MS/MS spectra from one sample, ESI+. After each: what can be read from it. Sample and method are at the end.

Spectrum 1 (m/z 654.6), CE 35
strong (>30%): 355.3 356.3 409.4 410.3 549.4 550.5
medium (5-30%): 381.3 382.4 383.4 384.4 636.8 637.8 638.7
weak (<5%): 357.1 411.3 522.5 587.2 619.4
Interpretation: Ion formula probably C39H76NO6+. A better scan would help confirm this. Estimated probability 0.73. RT 6184 s.

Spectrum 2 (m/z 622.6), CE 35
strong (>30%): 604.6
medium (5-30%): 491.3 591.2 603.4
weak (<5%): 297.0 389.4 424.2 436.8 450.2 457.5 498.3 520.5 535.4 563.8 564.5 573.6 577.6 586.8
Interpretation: Probably Cer 40:1;O2, C40H79NO3, as [M+H]+. Estimated probability 0.74. RT 6224 s.

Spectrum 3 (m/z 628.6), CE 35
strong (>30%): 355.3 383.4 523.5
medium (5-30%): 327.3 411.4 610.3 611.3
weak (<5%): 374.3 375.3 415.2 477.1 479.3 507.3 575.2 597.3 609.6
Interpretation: Ion formula probably C37H74NO6+. Estimated probability 0.56. RT 6194 s.

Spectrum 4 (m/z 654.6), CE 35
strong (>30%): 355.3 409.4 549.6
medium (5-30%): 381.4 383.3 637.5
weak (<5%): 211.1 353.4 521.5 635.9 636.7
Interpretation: Ion formula probably C39H76NO6+. RT 6195 s.

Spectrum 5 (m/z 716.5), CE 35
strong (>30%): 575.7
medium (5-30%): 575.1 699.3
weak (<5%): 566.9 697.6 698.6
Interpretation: Ion formula probably C39H75NO8P+. A better scan would help confirm this. RT 6182 s.

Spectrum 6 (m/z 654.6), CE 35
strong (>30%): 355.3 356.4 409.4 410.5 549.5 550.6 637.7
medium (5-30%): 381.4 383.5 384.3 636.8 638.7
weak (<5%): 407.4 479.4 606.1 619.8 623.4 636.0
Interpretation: Ion formula probably C39H76NO6+. A better scan would help confirm this. RT 6186 s.

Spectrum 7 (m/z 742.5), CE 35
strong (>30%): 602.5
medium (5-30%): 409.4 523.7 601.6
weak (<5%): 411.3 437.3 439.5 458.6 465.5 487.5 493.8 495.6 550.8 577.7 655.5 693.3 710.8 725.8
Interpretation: Ion formula probably C41H77NO8P+. RT 6236 s.

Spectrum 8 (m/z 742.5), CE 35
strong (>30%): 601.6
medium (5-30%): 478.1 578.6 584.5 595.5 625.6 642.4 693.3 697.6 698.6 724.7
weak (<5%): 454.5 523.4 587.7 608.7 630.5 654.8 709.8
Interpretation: Ion formula probably C41H77NO8P+. A better scan would help confirm this. RT 6229 s.

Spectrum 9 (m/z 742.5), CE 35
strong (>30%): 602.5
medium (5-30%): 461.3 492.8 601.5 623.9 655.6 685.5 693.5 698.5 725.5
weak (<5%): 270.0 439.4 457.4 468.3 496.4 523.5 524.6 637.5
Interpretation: Probably PE 36:3, C41H76NO8P, as [M+H]+. Estimated probability 0.74. RT 6215 s.

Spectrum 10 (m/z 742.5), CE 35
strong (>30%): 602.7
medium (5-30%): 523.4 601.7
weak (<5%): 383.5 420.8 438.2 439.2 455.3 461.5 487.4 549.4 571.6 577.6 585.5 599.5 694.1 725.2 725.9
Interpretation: Ion formula probably C41H77NO8P+. A better scan would help confirm this. RT 6211 s.

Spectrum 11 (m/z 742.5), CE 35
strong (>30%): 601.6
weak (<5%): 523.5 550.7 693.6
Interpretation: Ion formula probably C41H77NO8P+. A better scan would help confirm this. RT 6180 s.

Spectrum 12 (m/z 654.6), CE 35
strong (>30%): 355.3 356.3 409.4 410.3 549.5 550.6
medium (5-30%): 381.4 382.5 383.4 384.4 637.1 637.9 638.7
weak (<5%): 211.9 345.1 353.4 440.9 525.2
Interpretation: Ion formula probably C39H76NO6+. Estimated probability 0.74. RT 6183 s.

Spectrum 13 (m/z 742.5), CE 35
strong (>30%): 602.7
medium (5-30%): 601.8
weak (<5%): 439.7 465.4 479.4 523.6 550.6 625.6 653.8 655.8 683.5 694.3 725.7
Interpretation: Ion formula probably C41H77NO8P+. A better scan would help confirm this. RT 6212 s.

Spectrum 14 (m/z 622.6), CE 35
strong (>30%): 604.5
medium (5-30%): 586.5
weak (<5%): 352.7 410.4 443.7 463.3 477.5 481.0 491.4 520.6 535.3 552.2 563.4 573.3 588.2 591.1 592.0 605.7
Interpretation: Ion formula probably C40H80NO3+. A better scan would help confirm this. RT 6221 s.

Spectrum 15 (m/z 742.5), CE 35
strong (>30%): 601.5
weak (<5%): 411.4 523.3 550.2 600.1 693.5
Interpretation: Ion formula probably C41H77NO8P+. A better scan would help confirm this. RT 6203 s.

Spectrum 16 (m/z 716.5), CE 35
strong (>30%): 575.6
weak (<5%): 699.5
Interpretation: Ion formula probably C39H75NO8P+. A better scan would help confirm this. Estimated probability 0.71. RT 6179 s.

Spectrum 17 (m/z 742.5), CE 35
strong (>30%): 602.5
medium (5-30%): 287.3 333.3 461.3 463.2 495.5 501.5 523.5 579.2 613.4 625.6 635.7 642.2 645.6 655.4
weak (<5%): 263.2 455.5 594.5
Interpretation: Ion formula probably C41H77NO8P+. A better scan would help confirm this. Estimated probability 0.70. RT 6188 s.

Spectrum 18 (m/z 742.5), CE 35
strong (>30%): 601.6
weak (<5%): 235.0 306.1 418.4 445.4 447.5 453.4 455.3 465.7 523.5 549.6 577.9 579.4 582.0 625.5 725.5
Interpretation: Ion formula probably C41H77NO8P+. A better scan would help confirm this. RT 6225 s.

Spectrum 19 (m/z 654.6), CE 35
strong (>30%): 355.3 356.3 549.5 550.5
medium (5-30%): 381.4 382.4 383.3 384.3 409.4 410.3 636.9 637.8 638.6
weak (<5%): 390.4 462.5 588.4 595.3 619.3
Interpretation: Ion formula probably C39H76NO6+. RT 6207 s.

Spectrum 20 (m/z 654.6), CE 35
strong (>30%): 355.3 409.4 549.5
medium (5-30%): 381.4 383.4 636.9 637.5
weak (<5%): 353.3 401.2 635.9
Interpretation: Ion formula probably C39H76NO6+. A better scan would help confirm this. Estimated probability 0.73. RT 6193 s.

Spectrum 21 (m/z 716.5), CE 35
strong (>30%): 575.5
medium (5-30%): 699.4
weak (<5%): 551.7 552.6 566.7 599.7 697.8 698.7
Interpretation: Ion formula probably C39H75NO8P+. A better scan would help confirm this. Estimated probability 0.85. RT 6231 s.

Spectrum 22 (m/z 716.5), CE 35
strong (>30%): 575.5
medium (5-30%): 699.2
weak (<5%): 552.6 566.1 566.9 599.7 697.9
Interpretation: Ion formula probably C39H75NO8P+. A better scan would help confirm this. RT 6228 s.

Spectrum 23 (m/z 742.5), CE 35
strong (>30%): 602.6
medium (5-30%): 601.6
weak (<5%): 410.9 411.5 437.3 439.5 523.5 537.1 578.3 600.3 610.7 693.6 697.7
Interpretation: Ion formula probably C41H77NO8P+. A better scan would help confirm this. RT 6187 s.

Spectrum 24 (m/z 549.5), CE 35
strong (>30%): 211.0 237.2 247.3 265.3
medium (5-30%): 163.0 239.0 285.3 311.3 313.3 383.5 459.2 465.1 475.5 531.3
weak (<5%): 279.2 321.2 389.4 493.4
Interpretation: Ion formula probably C35H65O4+. The call may need more than this one scan. RT 6192 s.

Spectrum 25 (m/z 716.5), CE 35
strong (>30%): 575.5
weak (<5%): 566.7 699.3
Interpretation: Ion formula probably C39H75NO8P+. Class: Glycerophospholipids. Estimated probability 0.72. RT 6180 s.

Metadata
Listed for the study as a whole: food metagenome, blank sample
Instrument: LTQ-FT (Thermo Fisher Scientific)
Run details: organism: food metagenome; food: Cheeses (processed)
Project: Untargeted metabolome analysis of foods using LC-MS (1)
